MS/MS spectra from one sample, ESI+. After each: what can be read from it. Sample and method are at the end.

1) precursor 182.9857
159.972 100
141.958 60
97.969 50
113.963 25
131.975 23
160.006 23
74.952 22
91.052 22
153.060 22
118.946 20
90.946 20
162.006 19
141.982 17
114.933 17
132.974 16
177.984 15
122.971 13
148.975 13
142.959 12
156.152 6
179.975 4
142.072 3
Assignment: Likely inorganic or metal-containing ion. This scan alone may not settle the call. RT = 0.8 min

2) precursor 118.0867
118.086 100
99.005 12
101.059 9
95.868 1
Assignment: Tentative composition C5H12NO2+. RT = 0.9 min

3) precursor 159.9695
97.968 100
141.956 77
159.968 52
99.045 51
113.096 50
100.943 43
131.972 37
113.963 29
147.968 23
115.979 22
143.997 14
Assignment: Tentative composition C4H2NO4S+. This scan alone may not settle the call. RT = 1.0 min

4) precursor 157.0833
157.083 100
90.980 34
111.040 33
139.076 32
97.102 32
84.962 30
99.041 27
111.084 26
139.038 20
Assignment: The ion is C6H14NaO3+. Another ion of the same compound would help confirm this. RT = 1.1 min

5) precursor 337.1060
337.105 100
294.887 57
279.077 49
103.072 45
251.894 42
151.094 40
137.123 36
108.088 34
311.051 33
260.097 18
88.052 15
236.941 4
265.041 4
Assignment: Tentative composition C18H18NaO5+. Another ion of the same compound would help confirm this. Much of the strong signal is not assigned to this ion. RT = 1.2 min

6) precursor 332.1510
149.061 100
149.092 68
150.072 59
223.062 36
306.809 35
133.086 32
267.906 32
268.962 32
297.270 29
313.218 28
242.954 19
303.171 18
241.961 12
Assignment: Tentative composition C18H22NO5+. This scan alone may not settle the call. Much of the strong signal is not assigned to this ion. RT = 1.2 min

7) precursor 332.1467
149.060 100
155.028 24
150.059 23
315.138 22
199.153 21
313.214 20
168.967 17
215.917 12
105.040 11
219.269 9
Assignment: Tentative composition C18H22NO5+. This scan alone may not settle the call. Much of the strong signal is not assigned to this ion. RT = 1.3 min

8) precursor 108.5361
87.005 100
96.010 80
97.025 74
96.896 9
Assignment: Likely inorganic or metal-containing ion. This scan alone may not settle the call. RT = 1.3 min

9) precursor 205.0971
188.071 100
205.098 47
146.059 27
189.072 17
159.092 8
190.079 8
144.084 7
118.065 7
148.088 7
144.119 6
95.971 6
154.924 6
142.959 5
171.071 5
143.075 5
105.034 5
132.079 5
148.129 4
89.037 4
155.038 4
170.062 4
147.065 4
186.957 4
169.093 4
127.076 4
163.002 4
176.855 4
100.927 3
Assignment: Likely Tryptophan, NC(Cc1c[nH]c2ccccc12)C(=O)O (C11H12N2O2, [M+H]+). Likely class: Indoles and derivatives. This scan alone may not settle the call. RT = 1.3 min.
Assigned peaks: m/z 89.037 C7H5+ (loss of C4H8N2O2); m/z 105.034 C7H5O+ (loss of C4H8N2O); m/z 118.065 C8H8N+ (piece *c1c[nH]c2ccccc12); m/z 146.059 C9H8NO+ (loss of C2H5NO); m/z 159.092 C10H11N2+ tryptophan immonium; m/z 188.071 C11H10NO2+ (loss of NH3); m/z 205.098 precursor
Chance of each structure for C11H12N2O2 [M+H]+: Tryptophan, NC(Cc1c[nH]c2ccccc12)C(=O)O: 0.72; none of these: 0.28

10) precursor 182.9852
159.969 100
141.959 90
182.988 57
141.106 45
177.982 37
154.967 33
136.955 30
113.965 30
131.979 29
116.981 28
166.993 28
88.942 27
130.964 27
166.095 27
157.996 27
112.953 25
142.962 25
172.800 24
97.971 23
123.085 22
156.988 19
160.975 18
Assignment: Likely inorganic or metal-containing ion. This scan alone may not settle the call. RT = 1.5 min

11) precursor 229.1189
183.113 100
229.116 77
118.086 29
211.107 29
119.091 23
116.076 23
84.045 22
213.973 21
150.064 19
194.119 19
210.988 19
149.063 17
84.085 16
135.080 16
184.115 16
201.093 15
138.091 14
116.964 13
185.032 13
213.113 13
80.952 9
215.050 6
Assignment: [M+H]+ of C10H16N2O4; a weak lead is Pyroglutamylvaline, CC(C)C(NC(=O)C1CCC(=O)N1)C(=O)O or something close to it. Likely class: Carboxylic acids and derivatives. RT = 1.5 min.
Assigned peaks: m/z 84.045 C4H6NO+ (loss of C6H11NO3); m/z 118.086 C5H12NO2+ (loss of C5H5NO2); m/z 135.080 C9H11O+ (loss of CH6N2O3); m/z 138.091 C8H12NO+ (loss of C2H5NO3); m/z 183.113 C9H15N2O2+ (loss of CH2O2); m/z 211.107 C10H15N2O3+ (loss of H2O); m/z 229.116 precursor
Chance of each structure for C10H16N2O4 [M+H]+: Pyroglutamylvaline, CC(C)C(NC(=O)C1CCC(=O)N1)C(=O)O: 0.56; none of these: 0.44

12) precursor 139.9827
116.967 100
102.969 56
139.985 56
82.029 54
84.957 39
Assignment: Likely inorganic or metal-containing ion. This scan alone may not settle the call. RT = 1.6 min

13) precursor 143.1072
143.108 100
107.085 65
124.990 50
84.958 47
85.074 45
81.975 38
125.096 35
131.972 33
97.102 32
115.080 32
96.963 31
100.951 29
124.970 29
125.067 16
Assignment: Ion C8H15O2+, likely [M+H]+ of C8H14O2; structure open. RT = 1.6 min

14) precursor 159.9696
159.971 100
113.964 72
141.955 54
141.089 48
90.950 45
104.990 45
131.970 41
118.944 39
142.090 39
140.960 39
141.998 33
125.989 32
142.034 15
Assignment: Tentative composition C4H2NO4S+. This scan alone may not settle the call. Much of the strong signal is not assigned to this ion. RT = 1.8 min

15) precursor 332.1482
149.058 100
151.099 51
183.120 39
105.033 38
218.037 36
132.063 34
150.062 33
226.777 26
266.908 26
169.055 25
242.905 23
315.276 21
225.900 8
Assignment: Tentative composition C18H22NO5+. This scan alone may not settle the call. Much of the strong signal is not assigned to this ion. RT = 1.9 min

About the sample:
Source: Homo sapiens
Mass spectrometer: maXis
Sample metadata: material: skin swab, Armpit; treatment: personal products resumed; method: C18 positive ESI, maXis Q-TOF; time: week 8; clinical group: healthy
Data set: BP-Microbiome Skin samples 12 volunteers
